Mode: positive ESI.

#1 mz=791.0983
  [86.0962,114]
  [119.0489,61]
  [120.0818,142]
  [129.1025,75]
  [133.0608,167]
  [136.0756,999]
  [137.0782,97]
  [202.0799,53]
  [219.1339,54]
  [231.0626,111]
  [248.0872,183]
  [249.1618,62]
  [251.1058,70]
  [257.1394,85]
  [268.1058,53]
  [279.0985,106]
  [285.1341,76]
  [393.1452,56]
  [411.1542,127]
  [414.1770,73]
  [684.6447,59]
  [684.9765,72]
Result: Small ions: 136.0756 C8H10NO+, 129.1025 C6H13N2O+, 86.0962 C5H12N+. Observed at 250 s.

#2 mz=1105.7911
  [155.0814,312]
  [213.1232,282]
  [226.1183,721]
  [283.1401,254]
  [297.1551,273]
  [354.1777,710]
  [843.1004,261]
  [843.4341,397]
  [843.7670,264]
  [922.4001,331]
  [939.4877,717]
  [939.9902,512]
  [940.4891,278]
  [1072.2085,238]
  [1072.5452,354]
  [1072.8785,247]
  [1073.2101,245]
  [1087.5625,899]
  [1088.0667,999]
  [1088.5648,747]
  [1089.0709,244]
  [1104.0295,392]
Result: Small ions: 155.0814 C7H11N2O2+. Observed at 180 s.

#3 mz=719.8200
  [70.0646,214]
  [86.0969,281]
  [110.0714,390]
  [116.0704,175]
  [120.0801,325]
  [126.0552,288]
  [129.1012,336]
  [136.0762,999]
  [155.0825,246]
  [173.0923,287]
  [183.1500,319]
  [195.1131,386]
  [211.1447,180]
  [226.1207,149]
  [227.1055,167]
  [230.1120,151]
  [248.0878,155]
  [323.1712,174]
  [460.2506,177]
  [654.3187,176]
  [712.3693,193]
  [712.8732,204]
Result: Small ions: 173.0923 C7H13N2O3+, 136.0762 C8H10NO+, 126.0552 C6H8NO2+, 120.0801 C8H10N+, 116.0704 C5H10NO2+, 110.0714 C5H8N3+, 86.0969 C5H12N+, 70.0646 C4H8N+. Observed at 248 s.

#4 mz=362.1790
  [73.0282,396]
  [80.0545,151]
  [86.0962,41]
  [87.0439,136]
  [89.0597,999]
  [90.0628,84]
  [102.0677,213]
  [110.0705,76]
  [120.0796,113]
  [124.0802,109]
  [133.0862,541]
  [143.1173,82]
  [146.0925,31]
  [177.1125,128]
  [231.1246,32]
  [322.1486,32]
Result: Small ions: 133.0862 C6H13O3+, 89.0597 C4H9O2+, 87.0439 C4H7O2+, 73.0282 C3H5O2+. Ranked ion formulas (unconfirmed): C14H29NNaO8+ (score 0.11, explains 64%). Observed at 224 s.

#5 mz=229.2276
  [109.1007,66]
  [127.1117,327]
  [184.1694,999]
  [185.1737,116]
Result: [M+H]+ of C13H28N2O, probably N-[3-(dimethylamino)propyl]octanamide, CCCCCCCC(=O)NCCCN(C)C. Class: Fatty Acyls. Observed at 228 s.
Structure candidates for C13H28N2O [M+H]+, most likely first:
  N-[3-(dimethylamino)propyl]octanamide, CCCCCCCC(=O)NCCCN(C)C, p=78%
  other, p=22%
Fragment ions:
  m/z 184.1694 C11H22NO+ loss of C2H7N
  m/z 127.1117 C8H15O+ (*C(=O)CCCCCCC)
  m/z 109.1007 C8H13+

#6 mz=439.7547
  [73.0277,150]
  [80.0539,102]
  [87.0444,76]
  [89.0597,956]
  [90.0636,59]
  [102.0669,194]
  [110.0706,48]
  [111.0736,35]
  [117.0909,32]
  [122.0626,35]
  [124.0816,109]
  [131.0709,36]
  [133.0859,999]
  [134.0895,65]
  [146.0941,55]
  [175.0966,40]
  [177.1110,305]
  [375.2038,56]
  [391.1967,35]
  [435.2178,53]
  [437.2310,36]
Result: Small ions: 133.0859 C6H13O3+, 89.0597 C4H9O2+, 87.0444 C4H7O2+, 73.0277 C3H5O2+. Observed at 236 s.

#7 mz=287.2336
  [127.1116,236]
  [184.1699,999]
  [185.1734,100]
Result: [M+H]+ of C15H30N2O3, probably carboxymethyl-dimethyl-[3-(octanoylamino)propyl]azanium, CCCCCCCC(=O)NCCC[N+](C)(C)CC(=O)[O-]. Observed at 230 s.
Structure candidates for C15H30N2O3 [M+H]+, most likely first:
  carboxymethyl-dimethyl-[3-(octanoylamino)propyl]azanium, CCCCCCCC(=O)NCCC[N+](C)(C)CC(=O)[O-], p=82%
  other, p=18%
Fragment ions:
  m/z 184.1699 C11H22NO+ (*CCCNC(=O)CCCCCCC)
  m/z 127.1116 C8H15O+ (*C(=O)CCCCCCC)

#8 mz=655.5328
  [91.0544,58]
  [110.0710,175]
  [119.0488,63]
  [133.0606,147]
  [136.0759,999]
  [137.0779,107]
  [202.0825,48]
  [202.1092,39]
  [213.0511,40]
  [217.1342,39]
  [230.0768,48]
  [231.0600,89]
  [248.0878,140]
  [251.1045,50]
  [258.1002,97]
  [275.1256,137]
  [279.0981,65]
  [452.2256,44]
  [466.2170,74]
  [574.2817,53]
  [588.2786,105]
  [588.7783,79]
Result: Small ions: 136.0759 C8H10NO+, 110.0710 C5H8N3+, 91.0544 C7H7+. Observed at 234 s.

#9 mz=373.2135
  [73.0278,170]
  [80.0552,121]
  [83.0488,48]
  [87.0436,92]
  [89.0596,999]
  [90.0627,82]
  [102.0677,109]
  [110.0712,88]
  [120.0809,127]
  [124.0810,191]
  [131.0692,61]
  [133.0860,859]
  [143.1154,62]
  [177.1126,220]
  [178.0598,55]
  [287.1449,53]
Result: Likely magnesium adduct ion: MgC17H35NO4S+. Observed at 226 s.

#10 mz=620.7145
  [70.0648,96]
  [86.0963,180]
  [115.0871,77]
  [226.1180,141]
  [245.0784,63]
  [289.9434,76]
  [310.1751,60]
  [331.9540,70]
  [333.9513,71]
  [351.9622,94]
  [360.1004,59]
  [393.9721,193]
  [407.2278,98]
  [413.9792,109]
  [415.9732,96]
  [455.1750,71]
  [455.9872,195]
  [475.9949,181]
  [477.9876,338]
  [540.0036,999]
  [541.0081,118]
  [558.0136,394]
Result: Small ions: 115.0871 C5H11N2O+, 86.0963 C5H12N+, 70.0648 C4H8N+. Observed at 182 s.

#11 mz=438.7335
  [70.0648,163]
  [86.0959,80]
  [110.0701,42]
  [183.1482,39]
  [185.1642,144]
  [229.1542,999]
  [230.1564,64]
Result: Small ions: 86.0959 C5H12N+, 70.0648 C4H8N+. Observed at 212 s.

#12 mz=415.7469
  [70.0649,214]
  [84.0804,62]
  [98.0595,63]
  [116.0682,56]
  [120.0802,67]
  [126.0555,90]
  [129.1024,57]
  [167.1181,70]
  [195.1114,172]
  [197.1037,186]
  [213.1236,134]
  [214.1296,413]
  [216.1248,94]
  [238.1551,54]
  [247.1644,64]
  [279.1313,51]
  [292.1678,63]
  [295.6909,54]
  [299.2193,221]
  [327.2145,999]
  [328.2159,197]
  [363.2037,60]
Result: Small ions: 167.1181 C9H15N2O+, 129.1024 C6H13N2O+, 126.0555 C6H8NO2+, 120.0802 C8H10N+, 84.0804 C5H10N+, 70.0649 C4H8N+. Observed at 186 s.

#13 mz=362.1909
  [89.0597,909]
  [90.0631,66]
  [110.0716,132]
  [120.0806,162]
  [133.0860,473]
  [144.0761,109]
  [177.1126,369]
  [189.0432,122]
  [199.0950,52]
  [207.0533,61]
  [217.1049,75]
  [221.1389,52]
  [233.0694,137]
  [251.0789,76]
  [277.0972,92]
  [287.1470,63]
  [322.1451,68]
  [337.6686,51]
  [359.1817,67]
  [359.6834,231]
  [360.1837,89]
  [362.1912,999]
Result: Small ions: 144.0761 C5H10N3O2+, 133.0860 C6H13O3+, 120.0806 C8H10N+, 89.0597 C4H9O2+. Observed at 221 s.

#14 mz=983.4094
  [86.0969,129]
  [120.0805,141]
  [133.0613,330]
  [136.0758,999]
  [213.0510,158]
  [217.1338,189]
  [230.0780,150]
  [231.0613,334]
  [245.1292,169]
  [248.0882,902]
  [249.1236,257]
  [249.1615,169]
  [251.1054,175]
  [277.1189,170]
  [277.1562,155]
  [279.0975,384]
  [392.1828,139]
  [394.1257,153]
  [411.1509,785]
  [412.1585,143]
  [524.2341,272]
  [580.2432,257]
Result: Small ions: 136.0758 C8H10NO+, 120.0805 C8H10N+, 86.0969 C5H12N+. Observed at 248 s.

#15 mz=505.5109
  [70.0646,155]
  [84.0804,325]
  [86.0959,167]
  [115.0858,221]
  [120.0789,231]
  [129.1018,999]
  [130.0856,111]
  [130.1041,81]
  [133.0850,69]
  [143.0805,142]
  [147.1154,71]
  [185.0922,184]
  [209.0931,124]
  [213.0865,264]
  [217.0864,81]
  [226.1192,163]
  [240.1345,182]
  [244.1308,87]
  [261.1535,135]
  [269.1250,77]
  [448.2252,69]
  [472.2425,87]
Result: Small ions: 86.0959 C5H12N+, 84.0804 C5H10N+, 70.0646 C4H8N+. Ranked ion formulas (unconfirmed): C33H65N2O+ (score 0.17, explains 29%). Observed at 205 s.

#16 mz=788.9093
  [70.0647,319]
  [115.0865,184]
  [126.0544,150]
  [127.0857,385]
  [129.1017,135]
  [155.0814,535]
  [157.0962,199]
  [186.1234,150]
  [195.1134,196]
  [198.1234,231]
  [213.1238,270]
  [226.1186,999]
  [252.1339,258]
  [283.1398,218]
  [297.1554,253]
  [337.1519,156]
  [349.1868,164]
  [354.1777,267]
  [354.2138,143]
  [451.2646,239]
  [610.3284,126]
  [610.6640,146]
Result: Small ions: 155.0814 C7H11N2O2+, 115.0865 C5H11N2O+, 70.0647 C4H8N+. Observed at 180 s.

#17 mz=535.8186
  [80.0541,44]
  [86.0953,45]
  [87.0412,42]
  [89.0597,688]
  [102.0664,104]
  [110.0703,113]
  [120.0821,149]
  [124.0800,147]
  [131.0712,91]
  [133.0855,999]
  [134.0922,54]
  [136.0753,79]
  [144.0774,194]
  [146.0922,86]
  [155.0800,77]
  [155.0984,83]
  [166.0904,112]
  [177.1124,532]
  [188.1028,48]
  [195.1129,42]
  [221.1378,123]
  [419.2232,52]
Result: Small ions: 146.0922 C5H12N3O2+, 89.0597 C4H9O2+. Observed at 246 s.

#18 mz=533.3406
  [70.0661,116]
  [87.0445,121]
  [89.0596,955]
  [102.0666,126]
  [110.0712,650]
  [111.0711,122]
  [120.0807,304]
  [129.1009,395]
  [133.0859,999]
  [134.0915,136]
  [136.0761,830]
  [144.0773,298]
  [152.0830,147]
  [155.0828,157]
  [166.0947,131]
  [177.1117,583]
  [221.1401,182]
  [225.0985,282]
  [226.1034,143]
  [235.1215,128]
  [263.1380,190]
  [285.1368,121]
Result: Small ions: 136.0761 C8H10NO+, 133.0859 C6H13O3+, 120.0807 C8H10N+, 110.0712 C5H8N3+, 89.0596 C4H9O2+, 87.0445 C4H7O2+. Observed at 247 s.

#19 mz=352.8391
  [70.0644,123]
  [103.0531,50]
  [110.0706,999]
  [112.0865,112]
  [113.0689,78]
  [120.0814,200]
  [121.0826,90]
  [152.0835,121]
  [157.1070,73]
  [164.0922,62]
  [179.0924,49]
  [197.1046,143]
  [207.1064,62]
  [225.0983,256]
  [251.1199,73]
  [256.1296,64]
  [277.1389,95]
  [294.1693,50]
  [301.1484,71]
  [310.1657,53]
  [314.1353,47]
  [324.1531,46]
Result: Small ions: 120.0814 C8H10N+, 112.0865 C5H10N3+, 110.0706 C5H8N3+, 70.0644 C4H8N+. Observed at 202 s.

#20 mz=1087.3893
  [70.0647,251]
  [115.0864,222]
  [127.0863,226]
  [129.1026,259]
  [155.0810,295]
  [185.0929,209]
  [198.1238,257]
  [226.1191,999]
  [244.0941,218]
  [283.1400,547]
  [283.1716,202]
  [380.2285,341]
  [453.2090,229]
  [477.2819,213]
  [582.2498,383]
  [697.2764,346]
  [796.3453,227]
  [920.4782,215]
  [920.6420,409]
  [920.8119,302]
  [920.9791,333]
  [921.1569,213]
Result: Small ions: 129.1026 C6H13N2O+, 115.0864 C5H11N2O+, 70.0647 C4H8N+. Observed at 192 s.

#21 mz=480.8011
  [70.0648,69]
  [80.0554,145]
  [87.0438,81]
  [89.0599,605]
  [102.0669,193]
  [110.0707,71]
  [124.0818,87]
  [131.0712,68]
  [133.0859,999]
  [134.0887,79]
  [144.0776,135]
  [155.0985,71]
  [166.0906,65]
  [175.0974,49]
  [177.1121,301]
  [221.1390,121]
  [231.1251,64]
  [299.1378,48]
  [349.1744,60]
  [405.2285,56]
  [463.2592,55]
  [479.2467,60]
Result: Small ions: 133.0859 C6H13O3+, 110.0707 C5H8N3+, 89.0599 C4H9O2+, 87.0438 C4H7O2+, 70.0648 C4H8N+. Observed at 242 s.

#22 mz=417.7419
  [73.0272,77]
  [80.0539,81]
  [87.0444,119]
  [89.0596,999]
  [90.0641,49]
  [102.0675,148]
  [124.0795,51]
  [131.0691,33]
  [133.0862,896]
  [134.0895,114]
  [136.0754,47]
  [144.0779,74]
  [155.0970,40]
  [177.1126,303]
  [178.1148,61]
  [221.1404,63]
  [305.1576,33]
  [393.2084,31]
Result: Small ions: 133.0862 C6H13O3+, 89.0596 C4H9O2+, 87.0444 C4H7O2+. Observed at 233 s.

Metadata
Organism: Homo sapiens
Acquired on: maXis
Material: saliva
Time: time point 2
Extract: methanol
Treatment: after tooth brushing
Title: SEED - Saliva Metabolomics
Repository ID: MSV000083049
